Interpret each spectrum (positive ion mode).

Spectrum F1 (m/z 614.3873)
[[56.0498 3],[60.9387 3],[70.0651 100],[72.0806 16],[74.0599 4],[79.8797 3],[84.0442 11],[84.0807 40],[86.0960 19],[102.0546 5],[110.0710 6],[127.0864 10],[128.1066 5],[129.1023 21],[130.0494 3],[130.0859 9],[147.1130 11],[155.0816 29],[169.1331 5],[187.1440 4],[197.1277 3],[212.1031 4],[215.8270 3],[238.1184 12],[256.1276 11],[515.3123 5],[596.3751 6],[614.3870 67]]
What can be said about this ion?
Ion C28H52N7O8+, likely [M+H]+ of C28H51N7O8; structure open. Class: Polypeptides. Estimated probability 0.88. RT = 3.2 min.
Candidates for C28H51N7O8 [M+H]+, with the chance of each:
CC(C)CC(NC(=O)C(NC(=O)C(N)C(C)C)C(C)O)C(=O)NCC(=O)N1CCCC1C(=O)NC(CCCCN)C(=O)O (in silico) (0.14)
something else (0.86)

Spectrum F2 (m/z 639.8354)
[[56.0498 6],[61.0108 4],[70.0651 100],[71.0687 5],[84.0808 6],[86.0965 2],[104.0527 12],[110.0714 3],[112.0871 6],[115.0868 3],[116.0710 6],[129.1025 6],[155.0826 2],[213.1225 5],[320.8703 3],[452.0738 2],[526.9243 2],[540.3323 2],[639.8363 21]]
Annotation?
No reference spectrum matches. Formula: undetermined. Fragments with one fitting formula: 129.1025 C6H13N2O+, 116.0710 C5H10NO2+, 112.0871 C5H10N3+, 84.0808 C5H10N+, 70.0651 C4H8N+, 56.0498 C3H6N+. RT = 3.4 min

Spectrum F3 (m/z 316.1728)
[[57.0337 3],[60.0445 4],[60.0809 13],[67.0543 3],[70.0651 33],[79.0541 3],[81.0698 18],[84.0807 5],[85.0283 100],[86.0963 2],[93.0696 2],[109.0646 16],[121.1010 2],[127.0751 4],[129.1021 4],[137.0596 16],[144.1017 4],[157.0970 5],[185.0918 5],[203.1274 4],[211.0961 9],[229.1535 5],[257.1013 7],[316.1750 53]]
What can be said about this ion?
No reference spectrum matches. Formula: undetermined. Fragments with one fitting formula: 157.0970 C7H13N2O2+, 109.0646 C7H9O+, 85.0283 C4H5O2+, 84.0807 C5H10N+, 81.0698 C6H9+, 70.0651 C4H8N+, 60.0809 C3H10N+. RT = 3.4 min

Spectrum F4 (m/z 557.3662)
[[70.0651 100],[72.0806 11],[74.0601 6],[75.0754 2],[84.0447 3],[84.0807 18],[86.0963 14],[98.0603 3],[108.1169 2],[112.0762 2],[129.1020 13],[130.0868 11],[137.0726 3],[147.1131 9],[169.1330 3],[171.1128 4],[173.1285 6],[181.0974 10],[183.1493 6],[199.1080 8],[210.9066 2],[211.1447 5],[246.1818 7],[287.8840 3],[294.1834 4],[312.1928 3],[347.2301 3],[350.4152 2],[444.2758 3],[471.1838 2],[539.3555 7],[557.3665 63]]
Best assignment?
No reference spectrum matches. Formula: undetermined. Fragments with one fitting formula: 173.1285 C8H17N2O2+, 147.1131 C6H15N2O2+, 129.1020 C6H13N2O+, 86.0963 C5H12N+, 84.0807 C5H10N+, 74.0601 C3H8NO+, 72.0806 C4H10N+, 70.0651 C4H8N+. RT = 3.4 min

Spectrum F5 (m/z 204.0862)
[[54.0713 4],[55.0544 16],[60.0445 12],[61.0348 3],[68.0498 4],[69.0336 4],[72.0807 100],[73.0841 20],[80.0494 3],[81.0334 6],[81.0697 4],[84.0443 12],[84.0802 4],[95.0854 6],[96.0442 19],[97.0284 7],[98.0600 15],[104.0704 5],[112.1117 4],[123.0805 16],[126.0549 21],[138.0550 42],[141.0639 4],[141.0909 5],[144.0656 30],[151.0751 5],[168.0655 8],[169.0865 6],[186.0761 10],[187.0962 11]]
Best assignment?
Tentatively N-acetylglucosamine, CC(=O)NC1C(O)OC(CO)C(O)C1O or a related isomer (C8H15NO6, [M+H-H2O]+). Estimated probability 0.69. RT = 2.1 min.
Candidates, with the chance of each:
N-acetylglucosamine, CC(=O)NC1C(O)OC(CO)C(O)C1O as [M+H-H2O]+ (0.39)
CC(=O)NC1C2OCC(O2)C(O)C1O as [M+H]+ (0.08)
N-Acetyl-D-Mannosamine, CC(=O)NC(C=O)C(O)C(O)C(O)CO as [M+H-H2O]+ (0.05)
CC(=O)NC1C(O)C(O)OC(CO)C1O as [M+H-H2O]+ (0.05)
something else (0.43)

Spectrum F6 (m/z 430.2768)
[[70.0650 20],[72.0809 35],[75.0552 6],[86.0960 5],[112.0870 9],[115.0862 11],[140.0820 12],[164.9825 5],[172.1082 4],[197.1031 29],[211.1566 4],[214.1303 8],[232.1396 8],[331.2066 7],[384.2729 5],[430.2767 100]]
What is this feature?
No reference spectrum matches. Formula: undetermined. Fragments with one fitting formula: 115.0862 C5H11N2O+, 112.0870 C5H10N3+, 86.0960 C5H12N+, 75.0552 C2H7N2O+, 72.0809 C4H10N+, 70.0650 C4H8N+. RT = 1.9 min

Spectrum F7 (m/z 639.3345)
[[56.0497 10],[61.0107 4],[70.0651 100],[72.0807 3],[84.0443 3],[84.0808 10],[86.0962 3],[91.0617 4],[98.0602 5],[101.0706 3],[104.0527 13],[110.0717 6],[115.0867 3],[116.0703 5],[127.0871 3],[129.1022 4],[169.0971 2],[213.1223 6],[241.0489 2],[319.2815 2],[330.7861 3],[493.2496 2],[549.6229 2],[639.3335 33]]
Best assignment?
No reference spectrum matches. Formula: undetermined. Fragments with one fitting formula: 98.0602 C5H8NO+, 84.0808 C5H10N+, 70.0651 C4H8N+, 56.0497 C3H6N+. RT = 3.4 min

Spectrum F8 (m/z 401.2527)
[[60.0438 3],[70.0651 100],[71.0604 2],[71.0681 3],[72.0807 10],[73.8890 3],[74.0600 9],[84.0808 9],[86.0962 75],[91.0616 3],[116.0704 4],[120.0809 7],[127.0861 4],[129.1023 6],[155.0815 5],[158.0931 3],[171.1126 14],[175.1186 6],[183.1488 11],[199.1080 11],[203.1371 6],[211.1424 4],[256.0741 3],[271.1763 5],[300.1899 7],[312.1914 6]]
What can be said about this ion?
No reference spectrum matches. Formula: undetermined. Fragments with one fitting formula: 171.1126 C8H15N2O2+, 129.1023 C6H13N2O+, 120.0809 C8H10N+, 86.0962 C5H12N+, 84.0808 C5H10N+, 74.0600 C3H8NO+, 72.0807 C4H10N+, 70.0651 C4H8N+. RT = 3.3 min

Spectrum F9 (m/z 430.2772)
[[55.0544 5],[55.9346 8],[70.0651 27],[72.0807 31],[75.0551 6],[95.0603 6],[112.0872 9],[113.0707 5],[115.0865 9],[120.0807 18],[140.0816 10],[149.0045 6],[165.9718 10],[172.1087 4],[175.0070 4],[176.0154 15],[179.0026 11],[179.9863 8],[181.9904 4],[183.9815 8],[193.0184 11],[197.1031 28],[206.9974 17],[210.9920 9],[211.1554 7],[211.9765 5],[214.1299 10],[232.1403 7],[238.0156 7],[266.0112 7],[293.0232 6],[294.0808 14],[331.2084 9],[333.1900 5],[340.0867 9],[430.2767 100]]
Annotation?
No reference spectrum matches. Formula: undetermined. Fragments with one fitting formula: 140.0816 C6H10N3O+, 120.0807 C8H10N+, 115.0865 C5H11N2O+, 112.0872 C5H10N3+, 95.0603 C5H7N2+, 75.0551 C2H7N2O+, 72.0807 C4H10N+, 70.0651 C4H8N+. RT = 1.4 min

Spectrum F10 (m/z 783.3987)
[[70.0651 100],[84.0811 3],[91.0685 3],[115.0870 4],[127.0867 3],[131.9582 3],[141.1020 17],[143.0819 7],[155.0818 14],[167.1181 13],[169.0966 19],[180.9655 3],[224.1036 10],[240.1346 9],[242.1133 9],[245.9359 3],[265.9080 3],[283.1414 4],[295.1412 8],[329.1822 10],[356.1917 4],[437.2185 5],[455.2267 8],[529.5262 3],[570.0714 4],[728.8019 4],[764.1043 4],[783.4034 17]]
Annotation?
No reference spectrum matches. Formula: undetermined. Fragments with one fitting formula: 167.1181 C9H15N2O+, 155.0818 C7H11N2O2+, 143.0819 C6H11N2O2+, 141.1020 C7H13N2O+, 70.0651 C4H8N+. RT = 3.3 min

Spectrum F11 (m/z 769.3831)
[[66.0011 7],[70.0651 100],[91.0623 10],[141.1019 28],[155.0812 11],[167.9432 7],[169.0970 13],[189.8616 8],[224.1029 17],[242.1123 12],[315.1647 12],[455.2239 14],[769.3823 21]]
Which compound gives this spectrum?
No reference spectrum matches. Formula: undetermined. Fragments with one fitting formula: 169.0970 C8H13N2O2+, 155.0812 C7H11N2O2+, 141.1019 C7H13N2O+, 70.0651 C4H8N+. RT = 3.1 min

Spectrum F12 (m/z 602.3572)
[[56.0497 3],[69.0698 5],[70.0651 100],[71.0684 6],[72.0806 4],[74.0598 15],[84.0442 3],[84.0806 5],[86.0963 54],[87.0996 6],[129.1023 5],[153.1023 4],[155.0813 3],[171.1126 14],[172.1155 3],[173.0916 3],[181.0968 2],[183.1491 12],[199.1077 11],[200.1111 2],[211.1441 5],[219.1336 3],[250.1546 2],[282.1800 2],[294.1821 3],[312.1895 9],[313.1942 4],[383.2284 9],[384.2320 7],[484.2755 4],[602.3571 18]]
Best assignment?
Ion C27H49N6O9+, likely [M+H]+ of C27H48N6O9; structure open. The selected precursor is its M+1 isotope peak. Estimated probability 0.83. RT = 3.9 min

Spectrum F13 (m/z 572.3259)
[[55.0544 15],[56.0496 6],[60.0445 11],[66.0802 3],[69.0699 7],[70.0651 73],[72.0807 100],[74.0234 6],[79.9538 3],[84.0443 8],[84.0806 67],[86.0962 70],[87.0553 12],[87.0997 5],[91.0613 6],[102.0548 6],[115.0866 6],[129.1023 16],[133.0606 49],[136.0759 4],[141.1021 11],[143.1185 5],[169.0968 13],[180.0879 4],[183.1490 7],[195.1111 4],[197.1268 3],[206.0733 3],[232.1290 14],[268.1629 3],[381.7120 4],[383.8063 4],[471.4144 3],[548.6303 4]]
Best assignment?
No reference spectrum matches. Formula: undetermined. Fragments with one fitting formula: 169.0968 C8H13N2O2+, 129.1023 C6H13N2O+, 87.0553 C3H7N2O+, 86.0962 C5H12N+, 84.0806 C5H10N+, 72.0807 C4H10N+, 70.0651 C4H8N+, 55.0544 C4H7+. RT = 3.8 min

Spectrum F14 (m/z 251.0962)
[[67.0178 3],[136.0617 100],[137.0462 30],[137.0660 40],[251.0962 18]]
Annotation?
Tentative composition C10H12N5O3+. The selected precursor is its M+1 isotope peak. Estimated probability 0.59. RT = 1.4 min

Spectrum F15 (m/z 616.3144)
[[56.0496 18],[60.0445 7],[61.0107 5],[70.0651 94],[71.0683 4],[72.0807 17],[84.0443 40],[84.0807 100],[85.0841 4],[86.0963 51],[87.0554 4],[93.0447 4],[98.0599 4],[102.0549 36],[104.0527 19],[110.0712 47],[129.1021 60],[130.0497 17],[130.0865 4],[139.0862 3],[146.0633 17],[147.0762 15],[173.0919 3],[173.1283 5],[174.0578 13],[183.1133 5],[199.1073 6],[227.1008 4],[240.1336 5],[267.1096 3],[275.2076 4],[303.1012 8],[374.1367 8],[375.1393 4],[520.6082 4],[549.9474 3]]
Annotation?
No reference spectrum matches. Formula: undetermined. Fragments with one fitting formula: 129.1021 C6H13N2O+, 110.0712 C5H8N3+, 102.0549 C4H8NO2+, 86.0963 C5H12N+, 84.0807 C5H10N+, 84.0443 C4H6NO+, 70.0651 C4H8N+, 56.0496 C3H6N+. RT = 3.1 min

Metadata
Organism or sample type: Mus musculus
Mass spectrometer: Q Exactive
Genotype: Baat knockout
Extract: 70% methanol
Material: liver
Data set: BAAT knockout mouse metabolome
Tags: Mouse, bile acid, BAAT
Accession: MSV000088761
